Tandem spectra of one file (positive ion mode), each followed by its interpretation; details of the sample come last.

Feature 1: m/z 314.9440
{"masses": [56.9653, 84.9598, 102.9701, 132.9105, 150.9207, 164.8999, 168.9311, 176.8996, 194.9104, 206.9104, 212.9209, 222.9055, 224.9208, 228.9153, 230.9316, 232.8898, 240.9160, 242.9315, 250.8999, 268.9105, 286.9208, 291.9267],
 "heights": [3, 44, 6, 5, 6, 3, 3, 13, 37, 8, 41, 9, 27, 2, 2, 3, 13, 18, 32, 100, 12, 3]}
Reads as inorganic or metal-containing ion. Confidence 0.80. RT = 507 s

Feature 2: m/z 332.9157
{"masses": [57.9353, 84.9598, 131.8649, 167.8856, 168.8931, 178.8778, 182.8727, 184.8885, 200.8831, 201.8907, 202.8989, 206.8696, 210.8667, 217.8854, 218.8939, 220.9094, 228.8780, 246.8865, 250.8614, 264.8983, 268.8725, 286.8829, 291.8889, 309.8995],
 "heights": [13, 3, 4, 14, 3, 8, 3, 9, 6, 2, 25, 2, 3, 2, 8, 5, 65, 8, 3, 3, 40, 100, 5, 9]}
Reads as inorganic or metal-containing ion. Confidence 0.80. RT = 507 s

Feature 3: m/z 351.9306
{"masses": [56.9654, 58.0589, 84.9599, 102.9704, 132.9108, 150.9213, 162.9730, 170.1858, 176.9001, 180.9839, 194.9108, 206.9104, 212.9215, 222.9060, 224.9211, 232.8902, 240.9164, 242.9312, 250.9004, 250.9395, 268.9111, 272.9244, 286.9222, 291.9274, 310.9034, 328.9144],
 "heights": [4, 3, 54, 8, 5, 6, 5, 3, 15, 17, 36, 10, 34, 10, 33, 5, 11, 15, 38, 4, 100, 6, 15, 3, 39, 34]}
Reads as inorganic or metal-containing ion. Confidence 0.80. RT = 507 s

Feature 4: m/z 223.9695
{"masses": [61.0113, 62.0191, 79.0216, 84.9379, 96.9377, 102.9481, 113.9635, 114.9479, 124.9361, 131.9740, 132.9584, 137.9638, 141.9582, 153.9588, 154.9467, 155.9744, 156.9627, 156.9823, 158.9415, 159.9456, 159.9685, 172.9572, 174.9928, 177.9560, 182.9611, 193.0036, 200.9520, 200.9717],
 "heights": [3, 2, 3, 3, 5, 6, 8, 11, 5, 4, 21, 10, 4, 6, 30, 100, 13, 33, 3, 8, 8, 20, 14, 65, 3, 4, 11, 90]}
Reads as inorganic or metal-containing ion. Confidence 0.80. RT = 508 s

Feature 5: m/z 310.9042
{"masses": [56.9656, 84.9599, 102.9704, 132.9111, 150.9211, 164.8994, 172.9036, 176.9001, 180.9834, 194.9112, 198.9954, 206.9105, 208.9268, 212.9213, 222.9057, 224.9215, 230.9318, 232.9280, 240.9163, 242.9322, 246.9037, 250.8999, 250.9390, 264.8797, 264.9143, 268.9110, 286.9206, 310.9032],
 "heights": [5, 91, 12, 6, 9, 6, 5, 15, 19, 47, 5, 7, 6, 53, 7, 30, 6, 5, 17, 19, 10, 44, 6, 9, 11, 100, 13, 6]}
Reads as inorganic or metal-containing ion. Confidence 0.80. RT = 508 s

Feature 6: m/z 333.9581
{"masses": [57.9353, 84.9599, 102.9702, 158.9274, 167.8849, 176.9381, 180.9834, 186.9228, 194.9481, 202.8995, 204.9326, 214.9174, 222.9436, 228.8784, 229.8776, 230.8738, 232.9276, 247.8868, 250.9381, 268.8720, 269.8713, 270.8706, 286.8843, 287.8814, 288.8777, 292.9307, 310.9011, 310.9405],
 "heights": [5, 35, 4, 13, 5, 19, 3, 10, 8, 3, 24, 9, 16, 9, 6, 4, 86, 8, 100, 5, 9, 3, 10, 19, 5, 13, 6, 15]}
Reads as inorganic or metal-containing ion. Confidence 0.80. RT = 508 s

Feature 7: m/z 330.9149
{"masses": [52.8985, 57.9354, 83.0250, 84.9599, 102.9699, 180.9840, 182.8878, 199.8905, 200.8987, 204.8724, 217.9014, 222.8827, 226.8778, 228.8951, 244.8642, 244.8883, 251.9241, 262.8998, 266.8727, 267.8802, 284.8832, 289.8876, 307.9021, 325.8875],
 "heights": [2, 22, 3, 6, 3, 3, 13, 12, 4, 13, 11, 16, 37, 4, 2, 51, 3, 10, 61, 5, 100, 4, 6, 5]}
Reads as inorganic or metal-containing ion. Confidence 0.80. RT = 508 s

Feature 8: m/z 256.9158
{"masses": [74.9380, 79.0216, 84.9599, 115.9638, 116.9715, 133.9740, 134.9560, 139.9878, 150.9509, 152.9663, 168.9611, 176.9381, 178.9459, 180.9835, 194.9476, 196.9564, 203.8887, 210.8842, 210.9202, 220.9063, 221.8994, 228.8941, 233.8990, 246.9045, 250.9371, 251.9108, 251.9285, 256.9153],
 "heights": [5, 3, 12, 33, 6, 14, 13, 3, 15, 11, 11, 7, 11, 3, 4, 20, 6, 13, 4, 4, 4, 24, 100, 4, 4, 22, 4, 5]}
Reads as inorganic or metal-containing ion. Confidence 0.80. RT = 508 s

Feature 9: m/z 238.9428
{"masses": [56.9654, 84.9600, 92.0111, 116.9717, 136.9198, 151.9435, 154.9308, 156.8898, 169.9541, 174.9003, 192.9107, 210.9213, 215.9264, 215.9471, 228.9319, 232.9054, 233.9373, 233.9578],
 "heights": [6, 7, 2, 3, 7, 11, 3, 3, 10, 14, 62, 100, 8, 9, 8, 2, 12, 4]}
Reads as inorganic or metal-containing ion. Confidence 0.80. RT = 508 s

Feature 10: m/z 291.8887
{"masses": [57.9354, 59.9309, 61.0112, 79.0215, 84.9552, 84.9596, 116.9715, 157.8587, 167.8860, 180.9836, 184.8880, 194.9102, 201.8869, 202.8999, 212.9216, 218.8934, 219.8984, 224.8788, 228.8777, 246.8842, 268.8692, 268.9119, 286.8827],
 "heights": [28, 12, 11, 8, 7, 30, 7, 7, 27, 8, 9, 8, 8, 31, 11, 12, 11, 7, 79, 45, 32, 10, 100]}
Reads as inorganic or metal-containing ion. Confidence 0.80. RT = 508 s

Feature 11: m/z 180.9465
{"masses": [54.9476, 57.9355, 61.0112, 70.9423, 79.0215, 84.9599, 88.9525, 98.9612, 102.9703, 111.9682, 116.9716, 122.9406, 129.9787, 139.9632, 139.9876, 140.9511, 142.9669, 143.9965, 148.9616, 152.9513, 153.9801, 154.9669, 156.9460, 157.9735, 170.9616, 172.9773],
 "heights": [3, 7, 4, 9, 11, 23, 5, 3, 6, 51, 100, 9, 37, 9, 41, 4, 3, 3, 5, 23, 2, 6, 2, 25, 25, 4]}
Reads as inorganic or metal-containing ion. Confidence 0.80. RT = 509 s

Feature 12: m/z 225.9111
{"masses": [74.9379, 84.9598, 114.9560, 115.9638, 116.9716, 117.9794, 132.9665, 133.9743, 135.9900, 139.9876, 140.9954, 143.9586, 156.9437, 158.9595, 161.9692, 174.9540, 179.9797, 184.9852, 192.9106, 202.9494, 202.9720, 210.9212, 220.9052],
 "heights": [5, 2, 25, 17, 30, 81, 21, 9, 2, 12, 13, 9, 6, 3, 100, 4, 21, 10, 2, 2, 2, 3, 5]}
Reads as inorganic or metal-containing ion. Confidence 0.80. RT = 509 s

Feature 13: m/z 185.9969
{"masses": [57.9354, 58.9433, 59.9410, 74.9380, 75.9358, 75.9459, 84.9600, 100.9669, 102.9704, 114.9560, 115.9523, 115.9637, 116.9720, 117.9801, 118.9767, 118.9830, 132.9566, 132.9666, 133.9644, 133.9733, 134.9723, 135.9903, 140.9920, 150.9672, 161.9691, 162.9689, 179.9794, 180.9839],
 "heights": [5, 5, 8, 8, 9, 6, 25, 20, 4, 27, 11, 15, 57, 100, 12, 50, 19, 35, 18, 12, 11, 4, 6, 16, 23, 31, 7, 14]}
Reads as inorganic or metal-containing ion. Confidence 0.80. RT = 509 s

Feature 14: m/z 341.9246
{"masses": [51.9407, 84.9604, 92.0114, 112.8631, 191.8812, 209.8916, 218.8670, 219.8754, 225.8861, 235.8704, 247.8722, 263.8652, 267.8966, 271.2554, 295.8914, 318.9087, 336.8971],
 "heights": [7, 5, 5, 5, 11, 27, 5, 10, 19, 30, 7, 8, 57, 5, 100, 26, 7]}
Reads as inorganic or metal-containing ion. Confidence 0.80. RT = 510 s

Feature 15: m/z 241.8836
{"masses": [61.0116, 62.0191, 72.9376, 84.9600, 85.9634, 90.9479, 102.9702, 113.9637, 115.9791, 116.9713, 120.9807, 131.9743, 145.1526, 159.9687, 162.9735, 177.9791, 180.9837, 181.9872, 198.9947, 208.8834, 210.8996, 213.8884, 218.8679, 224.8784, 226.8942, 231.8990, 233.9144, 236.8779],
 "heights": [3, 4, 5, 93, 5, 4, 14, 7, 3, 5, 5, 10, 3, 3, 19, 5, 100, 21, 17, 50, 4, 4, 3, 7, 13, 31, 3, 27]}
Reads as inorganic or metal-containing ion. Confidence 0.80. RT = 510 s

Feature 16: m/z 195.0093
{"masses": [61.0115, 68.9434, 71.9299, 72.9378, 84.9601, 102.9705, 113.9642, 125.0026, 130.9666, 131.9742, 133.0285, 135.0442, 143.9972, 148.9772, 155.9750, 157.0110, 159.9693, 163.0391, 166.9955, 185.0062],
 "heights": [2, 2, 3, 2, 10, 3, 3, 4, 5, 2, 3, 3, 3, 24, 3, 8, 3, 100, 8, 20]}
Likely calcium adduct ion: CaC9H8ONa+. Confidence 0.70. RT = 511 s

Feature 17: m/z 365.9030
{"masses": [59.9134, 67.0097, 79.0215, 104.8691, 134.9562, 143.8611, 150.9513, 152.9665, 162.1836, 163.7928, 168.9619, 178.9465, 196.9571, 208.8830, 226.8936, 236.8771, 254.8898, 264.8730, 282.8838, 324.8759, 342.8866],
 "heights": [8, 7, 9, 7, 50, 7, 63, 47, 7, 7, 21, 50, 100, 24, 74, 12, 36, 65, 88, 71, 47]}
Reads as inorganic or metal-containing ion. Confidence 0.80. RT = 513 s

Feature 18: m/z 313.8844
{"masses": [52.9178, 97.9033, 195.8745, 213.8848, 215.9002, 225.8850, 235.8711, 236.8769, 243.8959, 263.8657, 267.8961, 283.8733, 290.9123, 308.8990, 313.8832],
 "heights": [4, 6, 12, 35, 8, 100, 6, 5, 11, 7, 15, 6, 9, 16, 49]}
Reads as inorganic or metal-containing ion. Confidence 0.80. RT = 515 s

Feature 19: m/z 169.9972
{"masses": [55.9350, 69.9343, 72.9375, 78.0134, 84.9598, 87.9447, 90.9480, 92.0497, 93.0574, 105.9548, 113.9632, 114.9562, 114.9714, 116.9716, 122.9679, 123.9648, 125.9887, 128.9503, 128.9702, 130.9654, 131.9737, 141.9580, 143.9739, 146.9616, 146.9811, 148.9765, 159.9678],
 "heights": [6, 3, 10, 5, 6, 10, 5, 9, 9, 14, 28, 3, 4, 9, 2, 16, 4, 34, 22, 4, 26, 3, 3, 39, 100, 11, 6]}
Reads as inorganic or metal-containing ion. Confidence 0.80. RT = 515 s

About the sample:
MS platform: LTQ Orbitrap
Preparation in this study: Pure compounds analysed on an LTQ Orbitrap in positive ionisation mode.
This injection: material: pure plant-derived natural compound; run type: standard; method: LTQ Orbitrap, positive mode
Dataset: MSMS-Chooser-[PF021361-STds]
Repository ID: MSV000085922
